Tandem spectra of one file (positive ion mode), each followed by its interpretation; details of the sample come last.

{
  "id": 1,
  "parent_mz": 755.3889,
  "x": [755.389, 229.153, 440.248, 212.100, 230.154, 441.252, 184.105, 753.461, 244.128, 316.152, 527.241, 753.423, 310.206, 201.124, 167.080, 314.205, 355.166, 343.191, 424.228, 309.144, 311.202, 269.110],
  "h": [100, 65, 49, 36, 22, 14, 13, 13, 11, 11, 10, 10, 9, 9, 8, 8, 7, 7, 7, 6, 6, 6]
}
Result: Likely formula C33H54N8O12 ([M+H]+, ion C33H55N8O12+). A better scan would help confirm this. Eluted at 2.9 min.
Fragment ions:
- 201.124 C9H17N2O3+
- 310.206 C11H28N5O5+
- 755.389 C33H55N8O12+ (precursor)

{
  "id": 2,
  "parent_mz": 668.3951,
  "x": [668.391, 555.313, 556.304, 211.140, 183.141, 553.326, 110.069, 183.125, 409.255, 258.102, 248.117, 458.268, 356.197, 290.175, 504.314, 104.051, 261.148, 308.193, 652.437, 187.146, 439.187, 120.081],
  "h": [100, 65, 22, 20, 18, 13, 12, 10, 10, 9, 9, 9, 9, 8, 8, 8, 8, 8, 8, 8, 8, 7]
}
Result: Ion formula probably C31H54N7O9+. A better scan would help confirm this. Eluted at 2.7 min.
Fragment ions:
- 110.069 C5H8N3+
- 120.081 C8H10N+
- 187.146 C14H19+
- 211.140 C6H19N4O4+
- 248.117 C16H14N3+
- 261.148 C16H21O3+
- 290.175 C17H24NO3+
- 668.391 C31H54N7O9+ (precursor)
Ranked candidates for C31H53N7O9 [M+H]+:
- 0.24 CCC(C)C(N)C(=O)N1CCCC1C(=O)N1CCCC1C(=O)NC(CC(C)C)C(=O)NC(C(=O)NC(CCC(N)=O)C(=O)O)C(C)O
- 0.76 other

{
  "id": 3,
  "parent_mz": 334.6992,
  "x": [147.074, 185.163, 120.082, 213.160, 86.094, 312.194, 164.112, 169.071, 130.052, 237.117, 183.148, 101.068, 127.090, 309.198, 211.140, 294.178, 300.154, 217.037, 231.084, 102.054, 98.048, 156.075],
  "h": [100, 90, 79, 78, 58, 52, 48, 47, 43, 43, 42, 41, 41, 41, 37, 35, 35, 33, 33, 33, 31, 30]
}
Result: Fragments with one fitting formula: 102.054 C4H8NO2+. No confident formula. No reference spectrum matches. Eluted at 2.7 min.

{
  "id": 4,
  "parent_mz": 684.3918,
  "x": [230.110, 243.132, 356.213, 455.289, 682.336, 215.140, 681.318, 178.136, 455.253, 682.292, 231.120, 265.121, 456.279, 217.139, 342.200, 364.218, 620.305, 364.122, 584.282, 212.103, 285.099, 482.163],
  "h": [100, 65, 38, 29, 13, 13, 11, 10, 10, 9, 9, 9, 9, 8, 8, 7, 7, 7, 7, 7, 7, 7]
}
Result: Likely formula C31H53N7O10 ([M+H]+, ion C31H54N7O10+). Class: Carboxylic acids and derivatives. A better scan would help confirm this. Eluted at 2.8 min.
Fragment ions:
- 212.103 C9H14N3O3+
- 217.139 C7H17N6O2+

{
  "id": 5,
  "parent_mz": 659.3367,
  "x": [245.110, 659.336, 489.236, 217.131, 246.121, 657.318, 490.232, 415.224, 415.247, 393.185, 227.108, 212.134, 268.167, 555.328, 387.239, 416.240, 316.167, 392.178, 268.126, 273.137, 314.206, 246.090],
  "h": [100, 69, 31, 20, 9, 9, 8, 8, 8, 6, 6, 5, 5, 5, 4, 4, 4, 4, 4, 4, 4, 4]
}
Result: Likely CC(NC(=O)C(N)C(C)C)C(=O)N1CCCC1C(=O)NC(Cc1ccccc1)C(=O)N1CCCC1C(=O)NC(CCC(=O)O)C(=O)O or a close isomer (C32H46N6O9, [M+H]+). Eluted at 2.7 min.
Fragment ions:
- 212.134 C5H18N5O4+
- 490.232 C23H32N5O7+ (C9H15NO2 lost)
- 659.336 C32H47N6O9+ (precursor)
Ranked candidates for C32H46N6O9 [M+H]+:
- 0.76 CC(NC(=O)C(N)C(C)C)C(=O)N1CCCC1C(=O)NC(Cc1ccccc1)C(=O)N1CCCC1C(=O)NC(CCC(=O)O)C(=O)O
- 0.24 other

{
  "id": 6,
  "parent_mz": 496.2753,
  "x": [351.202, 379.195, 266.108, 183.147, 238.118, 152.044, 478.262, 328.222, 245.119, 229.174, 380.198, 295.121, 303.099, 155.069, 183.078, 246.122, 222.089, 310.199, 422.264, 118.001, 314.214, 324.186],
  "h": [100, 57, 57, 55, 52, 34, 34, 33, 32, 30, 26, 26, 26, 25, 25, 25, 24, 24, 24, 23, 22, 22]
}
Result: Losses from the precursor: H2O to 478.262. No confident formula. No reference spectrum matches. Eluted at 2.9 min.

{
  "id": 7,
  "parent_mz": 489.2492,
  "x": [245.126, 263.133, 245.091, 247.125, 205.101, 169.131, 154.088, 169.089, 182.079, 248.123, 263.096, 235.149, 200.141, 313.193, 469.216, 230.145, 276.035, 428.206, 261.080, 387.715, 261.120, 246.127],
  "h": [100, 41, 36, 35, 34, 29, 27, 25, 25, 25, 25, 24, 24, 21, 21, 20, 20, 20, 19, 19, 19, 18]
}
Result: Composition C28H33N4O4+; not identified further. A better scan would help confirm this. Eluted at 2.9 min.
Fragment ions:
- 169.131 C9H17N2O+
- 182.079 C9H12NO3+
- 200.141 C14H18N+
- 205.101 C16H13+
- 235.149 C18H19+
- 245.091 C13H13N2O3+
- 247.125 C17H15N2+
- 261.120 C14H17N2O3+

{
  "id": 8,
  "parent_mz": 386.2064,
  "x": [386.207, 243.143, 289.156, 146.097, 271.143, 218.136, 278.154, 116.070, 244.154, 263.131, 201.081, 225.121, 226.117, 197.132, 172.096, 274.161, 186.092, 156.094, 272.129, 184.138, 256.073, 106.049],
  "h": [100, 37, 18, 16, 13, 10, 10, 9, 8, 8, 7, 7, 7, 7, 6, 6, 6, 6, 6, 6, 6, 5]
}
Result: Fragments with one fitting formula: 116.070 C5H10NO2+, 106.049 C3H8NO3+. Tentative formulas, best first: C21H28N3O4+ (score 0.49, explains 92%). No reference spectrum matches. Eluted at 2.8 min.

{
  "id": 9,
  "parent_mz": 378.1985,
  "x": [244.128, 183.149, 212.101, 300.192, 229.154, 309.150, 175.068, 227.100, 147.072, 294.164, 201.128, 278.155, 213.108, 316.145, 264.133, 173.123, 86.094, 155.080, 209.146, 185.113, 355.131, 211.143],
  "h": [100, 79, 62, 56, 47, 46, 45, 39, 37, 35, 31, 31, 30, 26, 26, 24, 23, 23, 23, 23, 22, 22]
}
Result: No confident formula. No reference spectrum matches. Eluted at 2.9 min.

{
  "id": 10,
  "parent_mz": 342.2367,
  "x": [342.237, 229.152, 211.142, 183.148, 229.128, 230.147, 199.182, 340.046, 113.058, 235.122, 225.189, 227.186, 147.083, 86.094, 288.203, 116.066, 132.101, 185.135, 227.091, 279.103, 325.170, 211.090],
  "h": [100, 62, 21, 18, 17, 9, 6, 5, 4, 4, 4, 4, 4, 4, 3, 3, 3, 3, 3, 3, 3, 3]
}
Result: Likely formula C17H31N3O4 ([M+H]+, ion C17H32N3O4+). Eluted at 2.6 min.
Fragment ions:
- 86.094 C5H12N+
- 113.058 C6H9O2+
- 132.101 C6H14NO2+
- 183.148 C10H19N2O+ (C7H13NO3 lost)
- 199.182 C11H23N2O+ (C6H9NO3 lost)
- 211.142 C11H19N2O2+ (C6H13NO2 lost)
- 229.152 C11H21N2O3+ (C6H11NO lost)
- 230.147 C10H20N3O3+ (C7H12O lost)
- 342.237 C17H32N3O4+ (precursor)
Ranked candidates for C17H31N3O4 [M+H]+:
- 0.15 diprotin A, CCC(C)C(N)C(=O)N1CCCC1C(=O)NC(C(=O)O)C(C)CC
- 0.03 Leu-Pro-Ile, CCC(C)C(NC(=O)C1CCCN1C(=O)C(N)CC(C)C)C(=O)O
- 0.82 other

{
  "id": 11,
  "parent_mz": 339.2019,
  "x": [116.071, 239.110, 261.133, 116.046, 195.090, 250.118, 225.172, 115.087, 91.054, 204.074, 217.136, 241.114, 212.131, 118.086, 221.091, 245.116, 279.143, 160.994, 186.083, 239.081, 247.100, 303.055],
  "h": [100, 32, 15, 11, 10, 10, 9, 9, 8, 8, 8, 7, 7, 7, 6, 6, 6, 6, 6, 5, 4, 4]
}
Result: Fragments with one fitting formula: 118.086 C5H12NO2+, 116.071 C5H10NO2+, 115.087 C5H11N2O+. No confident formula. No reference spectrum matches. Eluted at 2.9 min.

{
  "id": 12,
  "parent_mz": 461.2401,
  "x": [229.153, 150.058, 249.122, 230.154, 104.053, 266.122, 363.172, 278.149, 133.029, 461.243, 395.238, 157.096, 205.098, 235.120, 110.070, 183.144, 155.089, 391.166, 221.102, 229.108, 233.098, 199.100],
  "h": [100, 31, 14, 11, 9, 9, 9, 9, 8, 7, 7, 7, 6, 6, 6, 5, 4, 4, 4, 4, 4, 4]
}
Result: Likely formula C20H36N4O6S ([M+H]+, ion C20H37N4O6S+). A better scan would help confirm this. Eluted at 2.6 min.
Fragment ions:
- 104.053 C4H10NS+
- 110.070 C5H8N3+
- 133.029 C8H5O2+
- 150.058 C5H12NO2S+
- 155.089 C9H15S+
- 157.096 C7H13N2O2+
- 229.153 C11H21N2O3+
- 249.122 C13H17N2O3+
- 266.122 C14H20NO2S+ (C6H17N3O4 lost)
- 391.166 C15H27N4O6S+ (C5H10 lost)
- 461.243 C20H37N4O6S+ (precursor)
Ranked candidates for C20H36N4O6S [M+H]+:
- 0.11 CCC(C)C(NC(=O)C1CCCN1C(=O)C(CCSC)NC(=O)C(N)C(C)O)C(=O)O (in silico)
- 0.05 CSCCC(NC(=O)C(N)C(C)O)C(=O)N1CCCC1C(=O)NC(CC(C)C)C(=O)O (in silico)
- 0.84 other

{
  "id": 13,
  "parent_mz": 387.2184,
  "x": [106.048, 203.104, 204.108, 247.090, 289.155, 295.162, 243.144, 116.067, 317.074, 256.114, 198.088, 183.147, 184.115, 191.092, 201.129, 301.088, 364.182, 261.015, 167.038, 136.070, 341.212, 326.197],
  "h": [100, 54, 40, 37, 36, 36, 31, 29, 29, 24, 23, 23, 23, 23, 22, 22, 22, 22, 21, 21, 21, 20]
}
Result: Losses from the precursor: CH2O2 to 341.212. Fragments with one fitting formula: 106.048 C3H8NO3+. No confident formula. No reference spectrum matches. Eluted at 2.8 min.

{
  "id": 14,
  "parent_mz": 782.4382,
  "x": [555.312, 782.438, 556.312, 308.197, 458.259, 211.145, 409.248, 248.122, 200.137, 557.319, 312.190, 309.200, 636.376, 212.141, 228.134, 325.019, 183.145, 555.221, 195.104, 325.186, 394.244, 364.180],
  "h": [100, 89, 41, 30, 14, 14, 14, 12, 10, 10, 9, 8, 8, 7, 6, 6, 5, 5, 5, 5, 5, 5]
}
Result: [M+H]+ of C35H59N9O11; a weak lead is CCC(C)C(NC(=O)C(N)CC(N)=O)C(=O)N1CCCC1C(=O)N1CCCC1C(=O)NC(CC(C)C)C(=O)NC(C(=O)NC(CCC(N)=O)C(=O)O)C(C)O or something close to it. Eluted at 2.7 min.
Fragment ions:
- 211.145 C11H19N2O2+
- 212.141 C15H18N+
- 228.134 C10H18N3O3+
- 555.221 C24H35N4O11+
- 782.438 C35H60N9O11+ (precursor)
Ranked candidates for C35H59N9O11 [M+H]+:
- 0.26 CCC(C)C(NC(=O)C(N)CC(N)=O)C(=O)N1CCCC1C(=O)N1CCCC1C(=O)NC(CC(C)C)C(=O)NC(C(=O)NC(CCC(N)=O)C(=O)O)C(C)O
- 0.74 other

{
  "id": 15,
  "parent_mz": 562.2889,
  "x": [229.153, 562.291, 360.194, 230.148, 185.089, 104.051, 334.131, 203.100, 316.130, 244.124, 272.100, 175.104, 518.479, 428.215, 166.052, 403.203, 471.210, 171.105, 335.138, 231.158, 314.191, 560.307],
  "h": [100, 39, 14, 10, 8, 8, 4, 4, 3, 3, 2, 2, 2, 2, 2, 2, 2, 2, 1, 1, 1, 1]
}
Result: Likely formula C24H43N5O8S ([M+H]+, ion C24H44N5O8S+). Eluted at 2.7 min.
Fragment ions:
- 229.153 C11H21N2O3+
- 230.148 C10H20N3O3+
- 562.291 C24H44N5O8S+ (precursor)

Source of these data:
Species: Staphylococcus aureus
MS platform: maXis
This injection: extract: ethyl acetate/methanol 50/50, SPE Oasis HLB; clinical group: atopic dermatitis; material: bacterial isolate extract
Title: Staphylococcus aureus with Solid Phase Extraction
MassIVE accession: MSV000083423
